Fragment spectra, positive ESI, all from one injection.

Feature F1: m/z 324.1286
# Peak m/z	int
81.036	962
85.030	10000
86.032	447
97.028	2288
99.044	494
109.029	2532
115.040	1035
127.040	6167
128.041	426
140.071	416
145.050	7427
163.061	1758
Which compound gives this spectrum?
Fragments: 145.050 C6H9O4+, 127.040 C6H7O3+, 109.029 C6H5O2+, 97.028 C5H5O2+. C12H22NO9+; most likely C12H18O9 as [M+NH4]+. No structure assigned. Confidence 0.95. Eluted at 0.2 min.

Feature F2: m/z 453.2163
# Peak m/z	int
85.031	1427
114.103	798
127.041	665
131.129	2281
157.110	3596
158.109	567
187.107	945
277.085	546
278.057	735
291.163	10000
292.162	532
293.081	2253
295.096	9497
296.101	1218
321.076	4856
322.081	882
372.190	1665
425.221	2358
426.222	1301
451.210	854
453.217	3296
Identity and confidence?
Precursor loses CO to 425.221, C6H10O5 to 291.163. Fragments with one fitting formula: 131.129 C5H15N4+. Eluted at 3.0 min.

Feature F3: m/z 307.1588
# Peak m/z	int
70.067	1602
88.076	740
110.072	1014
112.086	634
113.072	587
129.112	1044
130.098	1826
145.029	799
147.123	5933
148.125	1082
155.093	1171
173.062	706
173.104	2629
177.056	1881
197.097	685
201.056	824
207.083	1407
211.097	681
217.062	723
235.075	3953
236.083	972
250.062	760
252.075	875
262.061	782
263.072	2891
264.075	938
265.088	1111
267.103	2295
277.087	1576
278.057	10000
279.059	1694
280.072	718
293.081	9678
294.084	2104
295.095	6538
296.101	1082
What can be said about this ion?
Likely metal adduct ion. Confidence 0.56. Eluted at 3.3 min.

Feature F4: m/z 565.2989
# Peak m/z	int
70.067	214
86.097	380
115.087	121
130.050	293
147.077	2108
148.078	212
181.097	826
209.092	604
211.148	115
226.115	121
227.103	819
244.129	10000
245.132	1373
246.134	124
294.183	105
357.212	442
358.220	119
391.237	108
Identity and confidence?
Fragments: 244.129 C10H18N3O4+, 181.097 C9H13N2O2+, 147.077 C5H11N2O3+. C26H41N6O8+; most likely C26H40N6O8 as [M+H]+. No structure assigned. Class: Polypeptides. Confidence 0.75. Eluted at 3.4 min.

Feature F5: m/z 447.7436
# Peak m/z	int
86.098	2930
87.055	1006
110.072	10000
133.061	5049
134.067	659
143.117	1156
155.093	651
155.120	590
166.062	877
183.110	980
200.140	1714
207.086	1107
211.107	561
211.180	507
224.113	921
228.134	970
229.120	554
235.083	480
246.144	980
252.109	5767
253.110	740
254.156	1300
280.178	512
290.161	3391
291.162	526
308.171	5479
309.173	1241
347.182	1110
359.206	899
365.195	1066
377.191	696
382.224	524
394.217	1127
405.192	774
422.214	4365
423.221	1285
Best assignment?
Fragments with one fitting formula: 155.093 C6H11N4O+, 110.072 C5H8N3+, 87.055 C3H7N2O+. Eluted at 3.4 min.

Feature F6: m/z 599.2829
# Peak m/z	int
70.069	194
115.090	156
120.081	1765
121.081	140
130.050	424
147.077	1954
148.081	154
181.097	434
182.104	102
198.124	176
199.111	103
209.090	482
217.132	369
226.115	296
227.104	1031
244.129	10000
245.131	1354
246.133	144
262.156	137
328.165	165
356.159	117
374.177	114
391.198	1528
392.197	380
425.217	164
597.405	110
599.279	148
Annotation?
C29H39N6O8+; most likely C29H38N6O8 as [M+H]+. No structure assigned. Confidence 0.85. Eluted at 3.7 min.
Possible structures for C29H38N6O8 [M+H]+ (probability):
0.11 NC(=O)CCC(NC(=O)C1CCCN1C(=O)C(Cc1ccccc1)NC(=O)C1CCCN1C(=O)C1CCC(=O)N1)C(=O)O (in silico)
0.89 something else

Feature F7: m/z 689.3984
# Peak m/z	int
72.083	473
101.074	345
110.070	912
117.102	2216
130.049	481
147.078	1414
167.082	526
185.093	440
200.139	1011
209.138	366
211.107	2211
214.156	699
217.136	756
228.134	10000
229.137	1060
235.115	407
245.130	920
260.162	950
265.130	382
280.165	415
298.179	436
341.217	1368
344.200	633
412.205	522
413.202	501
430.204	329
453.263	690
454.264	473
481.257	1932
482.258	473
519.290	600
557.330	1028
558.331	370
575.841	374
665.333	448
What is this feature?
Fragments with one fitting formula: 167.082 C8H11N2O2+, 117.102 C5H13N2O+. Eluted at 4.5 min.

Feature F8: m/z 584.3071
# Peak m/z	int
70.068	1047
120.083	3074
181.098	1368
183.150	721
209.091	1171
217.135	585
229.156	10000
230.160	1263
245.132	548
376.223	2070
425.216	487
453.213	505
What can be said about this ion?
Fragment formulas: 376.223 C20H30N3O4+, 229.156 C11H21N2O3+, 183.150 C10H19N2O+. C30H42N5O7+; most likely C30H41N5O7 as [M+H]+. No structure assigned. Class: Polypeptides. Confidence 0.88. Eluted at 4.7 min.

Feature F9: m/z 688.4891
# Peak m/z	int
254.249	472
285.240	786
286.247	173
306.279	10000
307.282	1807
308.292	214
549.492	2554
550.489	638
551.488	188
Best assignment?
[M+H]+ of C37H70NO8P; a weak lead is CCCCCC=CCC=CCCCCCCCC(=O)NCCOP(=O)(O)OCC(O)COC(=O)CCCCCCCCCCCCC or something close to it. Class: Glycerophospholipids. Confidence 0.56. Eluted at 9.2 min.
Possible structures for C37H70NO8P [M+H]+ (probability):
0.56 CCCCCC=CCC=CCCCCCCCC(=O)NCCOP(=O)(O)OCC(O)COC(=O)CCCCCCCCCCCCC
0.44 something else

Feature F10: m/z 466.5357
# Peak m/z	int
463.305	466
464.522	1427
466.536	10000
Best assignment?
Best ion formula, uncertain: C32H68N+. A better scan would help confirm this. Eluted at 10.1 min.

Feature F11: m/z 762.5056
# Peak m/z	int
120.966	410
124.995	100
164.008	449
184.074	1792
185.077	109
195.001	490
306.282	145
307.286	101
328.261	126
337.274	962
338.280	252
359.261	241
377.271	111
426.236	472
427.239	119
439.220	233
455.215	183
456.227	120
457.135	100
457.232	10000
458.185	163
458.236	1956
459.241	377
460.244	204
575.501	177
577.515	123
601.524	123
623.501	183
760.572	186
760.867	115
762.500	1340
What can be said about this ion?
C41H74NNaO8P+; most likely C41H74NO8P as [M+Na]+. No structure assigned. Class: Glycerophospholipids. Confidence 0.92. Eluted at 10.3 min.
Possible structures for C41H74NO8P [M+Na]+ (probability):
0.30 LNAPE 18:2/N-18:2, CCCCCC=CCC=CCCCCCCCC(=O)NCCOP(=O)(O)OCC(O)COC(=O)CCCCCCCC=CCC=CCCCCC
0.70 something else

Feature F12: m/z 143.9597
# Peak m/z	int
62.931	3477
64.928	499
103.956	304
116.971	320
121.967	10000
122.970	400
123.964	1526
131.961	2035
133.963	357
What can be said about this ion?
Likely inorganic or metal-containing ion. Confidence 0.80. Eluted at 10.9 min.

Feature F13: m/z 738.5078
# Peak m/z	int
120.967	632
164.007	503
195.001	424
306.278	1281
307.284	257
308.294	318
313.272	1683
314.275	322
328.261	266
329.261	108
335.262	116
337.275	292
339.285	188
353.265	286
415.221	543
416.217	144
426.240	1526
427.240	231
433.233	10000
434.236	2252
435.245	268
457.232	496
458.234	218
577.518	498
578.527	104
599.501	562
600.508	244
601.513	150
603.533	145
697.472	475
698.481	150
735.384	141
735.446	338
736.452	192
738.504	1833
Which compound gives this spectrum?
Fragments: 599.501 C37H68NaO4+, 457.232 C21H39NaO7P+, 433.233 C19H39NaO7P+. C39H74NNaO8P+; most likely C39H74NO8P as [M+Na]+. No structure assigned. Confidence 0.81. Eluted at 13.1 min.
Possible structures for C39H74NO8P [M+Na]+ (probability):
0.30 LNAPE 16:0/N-18:2, CCCCCC=CCC=CCCCCCCCC(=O)NCCOP(=O)(O)OCC(O)COC(=O)CCCCCCCCCCCCCCC
0.04 CCCCCC=CCC=CCCCCCCCC(=O)NCCOP(=O)(O)OCC(COCCCCCCCCCCCCCC)OC(C)=O
0.66 something else

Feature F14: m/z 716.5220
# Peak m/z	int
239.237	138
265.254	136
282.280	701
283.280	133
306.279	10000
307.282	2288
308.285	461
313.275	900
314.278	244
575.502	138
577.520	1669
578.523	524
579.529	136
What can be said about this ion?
Assigned ions: 577.520 C37H69O4+, 306.279 C20H36NO+. C39H75NO8P+; most likely C39H74NO8P as [M+H]+. No structure assigned. Class: Glycerophospholipids. Confidence 0.97. Eluted at 13.2 min.
Possible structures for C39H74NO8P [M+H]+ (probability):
0.30 LNAPE 16:0/N-18:2, CCCCCC=CCC=CCCCCCCCC(=O)NCCOP(=O)(O)OCC(O)COC(=O)CCCCCCCCCCCCCCC
0.08 CCCCCC=CCC=CCCCCCCCC(=O)NCCOP(=O)(O)OCC(COCCCCCCCCCCCCCC)OC(C)=O
0.04 CCCCCC=CCC=CCCCCCCCC(=O)NCCOP(=O)(O)OCC(COCCCCCCCCCCC(C)C)OC(=O)CC
0.58 something else

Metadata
Source given for the study: food metagenome
Mass spectrometer: maXis
Method: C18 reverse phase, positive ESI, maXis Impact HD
Extract: ethanol-water
Material: beverage
Study: GFOP - Food - Plate1-26;28
